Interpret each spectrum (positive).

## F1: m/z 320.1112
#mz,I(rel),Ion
70.0653,310,C4H8N+
72.0811,212,C4H10N+
74.0602,106,C3H8NO+
84.0442,97,C4H6NO+
84.0808,115,C5H10N+
86.0965,732,C5H12N+
87.0999,91,
110.0710,74,
113.0209,84,C3H6NaO3+
116.0706,561,C5H10NO2+
129.1016,75,
130.0859,109,C6H12NO2+
143.0813,279,
159.1125,102,
161.0919,322,
171.0497,90,
188.0375,94,
188.0684,133,C9H11NNaO2+
189.0865,142,
201.1230,102,
202.1261,108,
203.1219,81,
221.1288,338,
227.0889,241,C9H16NaO5+ (C5H3NO lost)
230.0783,371,C11H13NNaO3+ (C3H6O3 lost)
267.1331,565,
302.1013,96,C14H17NNaO5+ (H2O lost)
320.1090,1000,C14H19NNaO6+ (precursor)
Call: Tentative composition C14H19NNaO6+. This scan alone may not settle the call. Confidence 0.69. Observed at 41 s.

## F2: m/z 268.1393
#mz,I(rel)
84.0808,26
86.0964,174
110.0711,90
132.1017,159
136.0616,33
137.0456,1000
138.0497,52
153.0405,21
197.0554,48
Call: Tentative composition C10H22NO7+. This ion alone may not settle the call. Observed at 23 s.

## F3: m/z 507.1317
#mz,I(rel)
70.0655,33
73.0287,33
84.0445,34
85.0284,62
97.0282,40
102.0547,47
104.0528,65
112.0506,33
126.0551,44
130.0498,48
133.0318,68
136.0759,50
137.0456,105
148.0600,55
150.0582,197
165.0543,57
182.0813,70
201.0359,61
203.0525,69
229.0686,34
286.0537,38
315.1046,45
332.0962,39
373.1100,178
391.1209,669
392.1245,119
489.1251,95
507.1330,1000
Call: Fragments with one fitting formula: 130.0498 C5H8NO3+, 102.0547 C4H8NO2+, 85.0284 C4H5O2+, 84.0445 C4H6NO+. Formula: undetermined. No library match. Observed at 19 s.

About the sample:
Organism: Mus musculus
Instrument: Q Exactive
Strain: C57BL/6N
Material: feces
Method: C18 UHPLC, Q Exactive, positive mode
Dataset: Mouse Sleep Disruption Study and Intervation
